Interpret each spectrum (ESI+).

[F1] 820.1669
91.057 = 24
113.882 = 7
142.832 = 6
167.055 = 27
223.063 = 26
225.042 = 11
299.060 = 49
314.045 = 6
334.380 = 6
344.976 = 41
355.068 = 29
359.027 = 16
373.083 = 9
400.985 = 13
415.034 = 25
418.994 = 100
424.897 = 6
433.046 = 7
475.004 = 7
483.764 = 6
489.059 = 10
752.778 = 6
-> Reads as siloxane background ion. (p = 0.95). Elutes at 820 s.

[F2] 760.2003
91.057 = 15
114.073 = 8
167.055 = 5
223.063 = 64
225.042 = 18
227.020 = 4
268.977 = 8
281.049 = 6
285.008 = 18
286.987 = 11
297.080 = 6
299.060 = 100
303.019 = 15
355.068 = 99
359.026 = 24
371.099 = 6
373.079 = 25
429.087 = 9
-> Reads as siloxane background ion. (p = 0.95). Elutes at 821 s.

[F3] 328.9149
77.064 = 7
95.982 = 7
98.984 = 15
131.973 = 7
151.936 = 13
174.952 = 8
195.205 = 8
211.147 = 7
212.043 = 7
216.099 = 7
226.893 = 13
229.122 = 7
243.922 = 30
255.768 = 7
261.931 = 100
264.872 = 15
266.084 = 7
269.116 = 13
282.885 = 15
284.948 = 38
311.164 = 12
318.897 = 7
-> Reads as inorganic or metal-containing ion. (p = 0.65). Elutes at 843 s.

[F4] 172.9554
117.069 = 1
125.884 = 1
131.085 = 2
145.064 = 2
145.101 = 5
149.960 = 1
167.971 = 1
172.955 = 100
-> The ion is C7H3Cl2O+. This ion alone may not settle the call. Elutes at 908 s.

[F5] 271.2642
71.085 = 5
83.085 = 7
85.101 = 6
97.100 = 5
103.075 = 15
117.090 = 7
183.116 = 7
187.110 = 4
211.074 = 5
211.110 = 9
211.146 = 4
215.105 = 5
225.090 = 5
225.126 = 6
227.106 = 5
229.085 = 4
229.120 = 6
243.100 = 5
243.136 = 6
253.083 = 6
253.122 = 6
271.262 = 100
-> Best ion formula, uncertain: C17H35O2+. A better scan would help confirm this. Elutes at 913 s.

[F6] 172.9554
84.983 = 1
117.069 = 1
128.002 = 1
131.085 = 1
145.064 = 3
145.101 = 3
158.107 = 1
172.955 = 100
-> The ion is C7H3Cl2O+. This ion alone may not settle the call. Elutes at 946 s.

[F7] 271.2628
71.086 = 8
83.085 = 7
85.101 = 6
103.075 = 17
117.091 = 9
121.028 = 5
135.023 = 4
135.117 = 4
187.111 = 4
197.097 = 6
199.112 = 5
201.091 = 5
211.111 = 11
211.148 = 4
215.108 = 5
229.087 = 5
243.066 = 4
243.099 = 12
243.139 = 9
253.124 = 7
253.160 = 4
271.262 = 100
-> The ion is C17H35O2+. Elutes at 953 s.

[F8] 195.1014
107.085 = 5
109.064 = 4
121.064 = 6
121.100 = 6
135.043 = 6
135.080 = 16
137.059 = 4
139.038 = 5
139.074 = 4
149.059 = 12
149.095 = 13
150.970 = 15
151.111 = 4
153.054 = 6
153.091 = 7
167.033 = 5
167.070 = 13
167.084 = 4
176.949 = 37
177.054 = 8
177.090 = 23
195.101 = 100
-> C11H15O3+; most likely C11H14O3 as [M+H]+. No structure assigned. (p = 0.80). Elutes at 953 s.
Peaks: 195.101 C11H15O3+ precursor; 177.090 C11H13O2+ (loss of H2O); 167.070 C9H11O3+ (loss of C2H4); 153.091 C9H13O2+ (loss of C2H2O); 153.054 C8H9O3+ (loss of C3H6); 151.111 C10H15O+ (loss of CO2); 149.095 C10H13O+ (loss of CH2O2); 149.059 C9H9O2+ (loss of C2H6O); 139.074 C8H11O2+ (loss of C3H4O); 139.038 C7H7O3+ (loss of C4H8); 137.059 C8H9O2+ (loss of C3H6O); 135.080 C9H11O+ (loss of C2H4O2); 135.043 C8H7O2+ (loss of C3H8O); 121.100 C9H13+ (loss of C2H2O3); 121.064 C8H9O+ (loss of C3H6O2); 109.064 C7H9O+ (loss of C4H6O2); 107.085 C8H11+ (loss of C3H4O3)

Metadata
Mass spectrometer: LTQ Orbitrap Elite
Sample: run type: standard; method: positive mode DDA LC-MS/MS, LTQ Orbitrap Elite
Title: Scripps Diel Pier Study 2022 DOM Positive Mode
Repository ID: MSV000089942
